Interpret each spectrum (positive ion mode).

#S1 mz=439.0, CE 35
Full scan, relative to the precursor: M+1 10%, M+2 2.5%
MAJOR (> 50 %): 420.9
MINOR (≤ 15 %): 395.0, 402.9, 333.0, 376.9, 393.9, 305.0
Likely inorganic or metal-containing ion. A better scan would help confirm this. Elutes at 637 s.

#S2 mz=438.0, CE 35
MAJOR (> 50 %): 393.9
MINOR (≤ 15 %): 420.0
Likely inorganic or metal-containing ion. A better scan would help confirm this. Elutes at 636 s.

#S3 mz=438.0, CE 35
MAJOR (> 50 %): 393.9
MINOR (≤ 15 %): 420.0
Likely inorganic or metal-containing ion. Elutes at 638 s.

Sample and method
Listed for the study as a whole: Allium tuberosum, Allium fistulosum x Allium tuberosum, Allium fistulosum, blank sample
MS platform: LTQ-FT (Thermo Fisher Scientific)
Sample metadata: tissue: leaf; cultivar: Kinumidori; organism: Allium tuberosum
Project: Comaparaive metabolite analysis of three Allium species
